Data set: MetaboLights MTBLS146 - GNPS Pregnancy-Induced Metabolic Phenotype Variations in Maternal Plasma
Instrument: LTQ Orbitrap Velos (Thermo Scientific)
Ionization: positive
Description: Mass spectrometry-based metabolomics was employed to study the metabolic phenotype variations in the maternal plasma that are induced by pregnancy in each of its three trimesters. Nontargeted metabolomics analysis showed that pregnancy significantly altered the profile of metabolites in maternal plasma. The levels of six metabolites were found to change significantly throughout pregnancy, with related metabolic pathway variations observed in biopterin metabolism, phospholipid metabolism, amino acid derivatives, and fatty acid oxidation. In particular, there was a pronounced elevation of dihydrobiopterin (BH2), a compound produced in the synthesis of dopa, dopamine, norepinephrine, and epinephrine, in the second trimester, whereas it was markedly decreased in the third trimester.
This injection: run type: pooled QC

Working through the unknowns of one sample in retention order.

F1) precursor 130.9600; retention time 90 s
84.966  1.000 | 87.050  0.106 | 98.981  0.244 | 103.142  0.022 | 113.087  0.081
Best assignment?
Likely inorganic or metal-containing ion. This scan alone may not settle the call. (p = 0.78)

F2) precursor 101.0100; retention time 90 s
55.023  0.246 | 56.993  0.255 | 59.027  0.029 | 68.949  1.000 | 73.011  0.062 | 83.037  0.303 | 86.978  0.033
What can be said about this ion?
Likely inorganic or metal-containing ion. This scan alone may not settle the call. (p = 0.78)

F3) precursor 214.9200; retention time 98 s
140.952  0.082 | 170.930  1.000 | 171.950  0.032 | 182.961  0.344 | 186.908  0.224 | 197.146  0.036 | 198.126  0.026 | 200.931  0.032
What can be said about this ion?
Likely inorganic or metal-containing ion. (p = 0.80)

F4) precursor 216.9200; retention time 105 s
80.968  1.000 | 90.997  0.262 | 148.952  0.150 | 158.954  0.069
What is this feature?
Likely inorganic or metal-containing ion. This scan alone may not settle the call. (p = 0.78)

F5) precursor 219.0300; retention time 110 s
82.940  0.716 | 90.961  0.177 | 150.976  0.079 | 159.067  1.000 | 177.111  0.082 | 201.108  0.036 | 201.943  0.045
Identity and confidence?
Likely inorganic or metal-containing ion. This scan alone may not settle the call. (p = 0.78)

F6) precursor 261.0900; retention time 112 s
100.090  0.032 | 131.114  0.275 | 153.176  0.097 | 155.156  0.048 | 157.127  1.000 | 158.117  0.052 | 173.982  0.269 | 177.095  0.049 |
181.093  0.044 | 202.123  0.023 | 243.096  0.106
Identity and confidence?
Tentative composition C8H18N2NaO4S+. This scan alone may not settle the call. Much of the strong signal is not assigned to this ion.

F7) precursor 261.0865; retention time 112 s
100.108  0.040 | 112.133  0.023 | 131.109  0.311 | 153.086  0.088 "C4H13N2O4+" | 155.157  0.050 | 157.134  1.000 "C8H17N2O+ (piece *CCN1CCN(CCO)CC1)" | 158.104  0.041 | 174.007  0.323 |
177.119  0.061 | 181.123  0.047 | 217.165  0.034 | 225.043  0.020 | 243.120  0.110
What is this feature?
Likely 4-(2-Hydroxyethyl)-1-piperazineethanesulfonic acid, O=S(=O)(O)CCN1CCN(CCO)CC1 (C8H18N2O4S, [M+Na]+). Likely class: Diazinanes. This scan alone may not settle the call. (p = 0.87).
Chance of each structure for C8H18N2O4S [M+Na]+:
  0.87 4-(2-Hydroxyethyl)-1-piperazineethanesulfonic acid, O=S(=O)(O)CCN1CCN(CCO)CC1
  0.13 something else

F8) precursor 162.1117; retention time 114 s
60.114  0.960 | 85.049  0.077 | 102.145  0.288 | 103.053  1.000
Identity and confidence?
Tentative composition C7H16NO3+. This scan alone may not settle the call. Much of the strong signal is not assigned to this ion.

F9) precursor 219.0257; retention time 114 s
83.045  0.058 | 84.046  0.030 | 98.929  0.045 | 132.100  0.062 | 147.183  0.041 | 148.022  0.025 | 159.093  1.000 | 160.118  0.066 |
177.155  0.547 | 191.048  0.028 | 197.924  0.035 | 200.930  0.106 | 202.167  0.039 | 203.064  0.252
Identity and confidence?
Likely inorganic or metal-containing ion. This scan alone may not settle the call. (p = 0.78)

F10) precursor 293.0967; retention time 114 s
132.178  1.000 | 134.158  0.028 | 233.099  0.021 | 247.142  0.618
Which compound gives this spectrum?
Composition C10H17N2O8+; not identified further. This scan alone may not settle the call. Much of the strong signal is not assigned to this ion.

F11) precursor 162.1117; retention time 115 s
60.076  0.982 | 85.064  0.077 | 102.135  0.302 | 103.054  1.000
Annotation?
Tentative composition C7H16NO3+. This scan alone may not settle the call. Much of the strong signal is not assigned to this ion.

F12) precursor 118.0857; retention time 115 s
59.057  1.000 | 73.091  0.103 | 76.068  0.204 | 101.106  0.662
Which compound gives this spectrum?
Tentative composition C5H12NO2+. This scan alone may not settle the call. Much of the strong signal is not assigned to this ion.

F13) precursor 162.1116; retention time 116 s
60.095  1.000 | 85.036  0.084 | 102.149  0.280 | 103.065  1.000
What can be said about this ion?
Tentative composition C7H16NO3+. This scan alone may not settle the call. Much of the strong signal is not assigned to this ion.

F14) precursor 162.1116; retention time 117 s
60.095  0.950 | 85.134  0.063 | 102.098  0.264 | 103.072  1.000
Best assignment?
Tentative composition C7H16NO3+. This scan alone may not settle the call. Much of the strong signal is not assigned to this ion.

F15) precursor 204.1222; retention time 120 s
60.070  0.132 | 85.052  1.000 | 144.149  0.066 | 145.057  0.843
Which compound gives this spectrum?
Composition C9H18NO4+; not identified further. Likely class: Carboxylic acids and derivatives. This scan alone may not settle the call. (p = 0.94)

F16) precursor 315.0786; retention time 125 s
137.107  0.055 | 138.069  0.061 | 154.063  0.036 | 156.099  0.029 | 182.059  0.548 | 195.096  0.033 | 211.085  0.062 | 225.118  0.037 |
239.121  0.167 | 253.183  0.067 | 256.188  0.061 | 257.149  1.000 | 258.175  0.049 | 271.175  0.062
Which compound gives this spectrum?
Tentative composition C10H16N2NaO8+. This scan alone may not settle the call. Much of the strong signal is not assigned to this ion.

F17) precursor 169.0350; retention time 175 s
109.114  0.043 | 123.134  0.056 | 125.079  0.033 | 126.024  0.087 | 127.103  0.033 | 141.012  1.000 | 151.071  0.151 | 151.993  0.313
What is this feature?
Tentative composition C5H5N4O3+. This scan alone may not settle the call. Much of the strong signal is not assigned to this ion.

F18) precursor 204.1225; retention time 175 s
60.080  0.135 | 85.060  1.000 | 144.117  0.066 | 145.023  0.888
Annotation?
Tentative composition C9H18NO4+. This scan alone may not settle the call. Much of the strong signal is not assigned to this ion.

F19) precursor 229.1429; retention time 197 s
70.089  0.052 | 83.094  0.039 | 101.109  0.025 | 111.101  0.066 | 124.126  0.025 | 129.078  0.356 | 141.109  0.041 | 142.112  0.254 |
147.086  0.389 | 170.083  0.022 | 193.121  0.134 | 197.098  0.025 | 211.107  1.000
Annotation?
Tentative composition C12H21O4+. This scan alone may not settle the call. Much of the strong signal is not assigned to this ion.

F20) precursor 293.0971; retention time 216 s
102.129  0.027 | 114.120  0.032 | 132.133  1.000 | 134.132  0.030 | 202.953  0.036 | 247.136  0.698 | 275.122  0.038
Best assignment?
Tentative composition C10H17N2O8+. This ion alone may not settle the call. Much of the strong signal is not assigned to this ion.

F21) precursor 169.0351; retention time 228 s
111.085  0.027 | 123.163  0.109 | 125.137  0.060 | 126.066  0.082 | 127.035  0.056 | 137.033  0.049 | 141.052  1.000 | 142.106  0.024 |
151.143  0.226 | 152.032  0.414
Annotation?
Tentative composition C5H5N4O3+. This scan alone may not settle the call. Much of the strong signal is not assigned to this ion.

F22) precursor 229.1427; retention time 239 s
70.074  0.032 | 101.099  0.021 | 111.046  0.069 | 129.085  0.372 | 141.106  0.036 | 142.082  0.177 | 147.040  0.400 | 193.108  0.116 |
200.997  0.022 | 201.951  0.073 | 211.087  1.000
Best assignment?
Tentative composition C12H21O4+. This scan alone may not settle the call. Much of the strong signal is not assigned to this ion.

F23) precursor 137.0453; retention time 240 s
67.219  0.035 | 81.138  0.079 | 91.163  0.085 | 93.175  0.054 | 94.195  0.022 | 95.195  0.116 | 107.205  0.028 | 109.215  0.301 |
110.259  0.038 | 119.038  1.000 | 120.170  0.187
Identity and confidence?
Tentative composition C5H5N4O+. This scan alone may not settle the call.

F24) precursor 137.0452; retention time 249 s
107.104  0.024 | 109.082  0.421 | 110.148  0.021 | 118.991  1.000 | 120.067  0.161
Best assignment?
Tentative composition C4H9O5+. This scan alone may not settle the call. Much of the strong signal is not assigned to this ion.

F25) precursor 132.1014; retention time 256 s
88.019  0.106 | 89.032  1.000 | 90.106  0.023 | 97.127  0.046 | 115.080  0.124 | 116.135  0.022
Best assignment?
Tentative composition C6H14NO2+. This scan alone may not settle the call. Much of the strong signal is not assigned to this ion.

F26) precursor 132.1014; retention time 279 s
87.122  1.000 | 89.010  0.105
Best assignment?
Composition C6H14NO2+; not identified further. This scan alone may not settle the call. Much of the strong signal is not assigned to this ion.

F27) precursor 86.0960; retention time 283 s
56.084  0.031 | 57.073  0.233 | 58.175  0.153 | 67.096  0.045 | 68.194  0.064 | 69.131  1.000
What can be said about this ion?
Tentative composition C5H12N+. This scan alone may not settle the call. Much of the strong signal is not assigned to this ion.

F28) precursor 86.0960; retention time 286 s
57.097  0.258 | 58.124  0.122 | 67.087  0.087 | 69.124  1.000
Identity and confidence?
Tentative composition C5H12N+. This scan alone may not settle the call. Much of the strong signal is not assigned to this ion.

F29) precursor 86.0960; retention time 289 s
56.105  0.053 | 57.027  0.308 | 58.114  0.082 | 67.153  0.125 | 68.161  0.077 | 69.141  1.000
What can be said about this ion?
Tentative composition C5H12N+. This scan alone may not settle the call. Much of the strong signal is not assigned to this ion.
